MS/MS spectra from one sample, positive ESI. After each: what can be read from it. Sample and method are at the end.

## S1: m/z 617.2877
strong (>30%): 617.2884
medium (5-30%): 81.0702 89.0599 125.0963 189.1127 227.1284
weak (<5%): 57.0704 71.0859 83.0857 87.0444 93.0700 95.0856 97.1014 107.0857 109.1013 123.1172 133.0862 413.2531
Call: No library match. Tentative formulas, best first: C33H46O9P+ 0.15. By mass alone: 95.0856 C7H11+, 93.0700 C7H9+, 89.0599 C4H9O2+, 87.0444 C4H7O2+, 81.0702 C6H9+. Commonly read as 89.0599 (polyethylene glycol unit), though other structures fit. Observed at 4.2 min.

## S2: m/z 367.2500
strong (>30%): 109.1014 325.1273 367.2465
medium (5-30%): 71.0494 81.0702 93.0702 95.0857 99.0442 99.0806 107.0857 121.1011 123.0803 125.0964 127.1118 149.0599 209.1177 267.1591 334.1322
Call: Main product ions: 127.1118 C8H15O+, 109.1014 C8H13+. Ion formula probably C21H35O5+. Observed at 3.9 min.

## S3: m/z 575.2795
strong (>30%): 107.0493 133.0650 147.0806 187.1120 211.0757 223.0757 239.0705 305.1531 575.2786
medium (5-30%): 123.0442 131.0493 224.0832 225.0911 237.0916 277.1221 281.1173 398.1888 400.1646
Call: Likely formula C38H38O5 ([M+H]+, ion C38H39O5+). Observed at 3.9 min.

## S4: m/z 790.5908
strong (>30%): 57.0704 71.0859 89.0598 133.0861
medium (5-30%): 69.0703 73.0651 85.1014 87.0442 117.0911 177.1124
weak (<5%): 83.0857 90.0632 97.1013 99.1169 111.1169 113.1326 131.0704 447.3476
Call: Likely formula C39H80O14 ([M+NH4]+, ion C39H84NO14+). Likely class: Organooxygen compounds. Observed at 4.4 min.
Candidates for C39H80O14 [M+NH4]+, with the chance of each: CCCCCCCCCCCCCOCCOCCOCCOCCOCCOCCOCCOCCOCCOCCOCCOCCOCCO, p=26%; CC(C)CCCCCCCCCCOCCOCCOCCOCCOCCOCCOCCOCCOCCOCCOCCOCCOCCO, p=5%; not listed, p=69%

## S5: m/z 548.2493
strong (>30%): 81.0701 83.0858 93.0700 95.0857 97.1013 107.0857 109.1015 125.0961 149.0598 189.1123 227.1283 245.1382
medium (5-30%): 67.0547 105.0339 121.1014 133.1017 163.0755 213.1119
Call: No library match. Tentative formulas, best first: C28H38NO10+ 0.52. If right, neutral C28H34O10, [M+NH4]+. By mass alone: 107.0857 C8H11+, 97.1013 C7H13+, 95.0857 C7H11+, 83.0858 C6H11+, 81.0701 C6H9+. Observed at 3.9 min.

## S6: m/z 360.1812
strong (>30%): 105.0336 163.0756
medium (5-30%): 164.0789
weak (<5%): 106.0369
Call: [M+NH4]+ of C20H22O5; best candidate, uncertain: Di(propylene glycol) dibenzoate, CC(COCC(C)OC(=O)c1ccccc1)OC(=O)c1ccccc1. Likely class: Benzene and substituted derivatives. Observed at 4.1 min.
Candidates for C20H22O5 [M+NH4]+, with the chance of each: Di(propylene glycol) dibenzoate, CC(COCC(C)OC(=O)c1ccccc1)OC(=O)c1ccccc1, p=63%; 2-(2-benzoyloxypropoxy)propyl benzoate, CC(COC(=O)c1ccccc1)OCC(C)OC(=O)c1ccccc1, p=14%; 2-(1-benzoyloxypropan-2-yloxy)propyl benzoate, CC(COC(=O)c1ccccc1)OC(C)COC(=O)c1ccccc1, p=6%; 3-(3-benzoyloxypropoxy)propyl benzoate, O=C(OCCCOCCCOC(=O)c1ccccc1)c1ccccc1, p=4%; not listed, p=13%

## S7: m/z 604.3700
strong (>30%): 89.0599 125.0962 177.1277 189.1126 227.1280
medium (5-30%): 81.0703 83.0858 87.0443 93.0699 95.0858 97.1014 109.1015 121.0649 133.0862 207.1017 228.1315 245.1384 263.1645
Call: Peaks explained: 227.1280 C12H19O4+, 89.0599 C4H9O2+. Ion formula probably C30H54NO11+. Observed at 4.1 min.

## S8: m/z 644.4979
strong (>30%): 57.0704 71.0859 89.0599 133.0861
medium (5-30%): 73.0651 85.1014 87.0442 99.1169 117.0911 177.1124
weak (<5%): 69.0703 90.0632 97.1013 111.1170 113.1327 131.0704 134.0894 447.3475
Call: Tentatively CCCCCCCCCCCCOCCOCCOCCOCCOCCOCCOCCOCCOCCOCCO or a related isomer (C32H66O11, [M+NH4]+). Likely class: Organooxygen compounds. Observed at 4.4 min.
Candidates for C32H66O11 [M+NH4]+, with the chance of each: CCCCCCCCCCCCOCCOCCOCCOCCOCCOCCOCCOCCOCCOCCO, p=54%; not listed, p=46%

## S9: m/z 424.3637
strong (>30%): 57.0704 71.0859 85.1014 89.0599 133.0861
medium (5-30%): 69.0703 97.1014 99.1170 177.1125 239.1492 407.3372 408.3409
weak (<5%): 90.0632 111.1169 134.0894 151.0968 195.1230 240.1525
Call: Tentatively Laureth-5, CCCCCCCCCCCCOCCOCCOCCOCCOCCO or a related isomer (C22H46O6, [M+NH4]+). Likely class: Organooxygen compounds. Observed at 4.4 min.
Candidates for C22H46O6 [M+NH4]+, with the chance of each: Laureth-5, CCCCCCCCCCCCOCCOCCOCCOCCOCCO, p=69%; CCCCCC(C)CCCCCOCCOCCOCCOCCOCCO, p=7%; CCCCCCCCC(C)CCOCCOCCOCCOCCOCCO, p=6%; CCCCCCC(C)CCCCOCCOCCOCCOCCOCCO, p=3%; not listed, p=15%

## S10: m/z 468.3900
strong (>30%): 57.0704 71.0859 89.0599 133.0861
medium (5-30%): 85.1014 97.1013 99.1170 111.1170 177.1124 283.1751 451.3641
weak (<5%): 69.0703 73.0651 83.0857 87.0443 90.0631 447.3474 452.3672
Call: Tentatively Hexaethylene glycol monododecyl ether, CCCCCCCCCCCCOCCOCCOCCOCCOCCOCCO or a related isomer (C24H50O7, [M+NH4]+). Likely class: Organooxygen compounds. Observed at 4.4 min.
Candidates for C24H50O7 [M+NH4]+, with the chance of each: Hexaethylene glycol monododecyl ether, CCCCCCCCCCCCOCCOCCOCCOCCOCCOCCO, p=57%; not listed, p=43%

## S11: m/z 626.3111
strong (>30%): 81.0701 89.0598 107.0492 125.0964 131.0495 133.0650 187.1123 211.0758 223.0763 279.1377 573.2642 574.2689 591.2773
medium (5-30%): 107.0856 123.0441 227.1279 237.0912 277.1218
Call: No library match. Tentative formulas, best first: C30H48N3O9S+ 0.10. Mass differences fit H2O + NH3 to 591.2773. By mass alone: 107.0856 C8H11+, 89.0598 C4H9O2+, 81.0701 C6H9+. Commonly read as 89.0598 (polyethylene glycol unit), though other structures fit. Observed at 4.0 min.

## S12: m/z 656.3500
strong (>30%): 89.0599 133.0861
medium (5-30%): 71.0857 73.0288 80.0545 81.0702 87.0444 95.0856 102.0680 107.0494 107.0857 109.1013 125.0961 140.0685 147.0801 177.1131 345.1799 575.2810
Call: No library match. Tentative formulas, best first: C29H54NO15+ 0.23. By mass alone: 107.0857 C8H11+, 95.0856 C7H11+, 89.0599 C4H9O2+, 87.0444 C4H7O2+, 73.0288 C3H5O2+. Commonly read as 89.0599 (polyethylene glycol unit), though other structures fit. Observed at 4.0 min.

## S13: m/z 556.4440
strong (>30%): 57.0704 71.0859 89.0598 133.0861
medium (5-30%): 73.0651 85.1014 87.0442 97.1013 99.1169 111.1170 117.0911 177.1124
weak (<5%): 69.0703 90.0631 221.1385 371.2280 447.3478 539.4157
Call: Fragment formulas: 133.0861 C6H13O3+, 89.0598 C4H9O2+, 57.0704 C4H9+. Likely Octaethylene glycol monododecyl ether, CCCCCCCCCCCCOCCOCCOCCOCCOCCOCCOCCOCCO or a close isomer (C28H58O9, [M+NH4]+). Likely class: Organooxygen compounds. Observed at 4.3 min.
Candidates for C28H58O9 [M+NH4]+, with the chance of each: Octaethylene glycol monododecyl ether, CCCCCCCCCCCCOCCOCCOCCOCCOCCOCCOCCOCCO, p=74%; not listed, p=26%

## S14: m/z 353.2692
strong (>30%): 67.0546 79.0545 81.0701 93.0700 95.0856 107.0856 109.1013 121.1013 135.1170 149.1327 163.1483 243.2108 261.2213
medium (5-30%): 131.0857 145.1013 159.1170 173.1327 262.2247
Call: Peaks explained: 261.2213 C18H29O+, 81.0701 C6H9+. A weak lead: MG 18:3, C21H36O4, [M+H]+. Observed at 3.8 min.

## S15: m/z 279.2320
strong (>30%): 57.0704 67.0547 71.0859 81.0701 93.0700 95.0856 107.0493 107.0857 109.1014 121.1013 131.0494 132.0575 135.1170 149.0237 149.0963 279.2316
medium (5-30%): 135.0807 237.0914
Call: Ion formula C18H31O2+; adduct and structure open. Observed at 3.9 min.

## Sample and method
Source: Homo sapiens
Mass spectrometer: Q Exactive
Time: day 5
Material: arm skin swab
Extract: ethanol-water (9:1)
Method: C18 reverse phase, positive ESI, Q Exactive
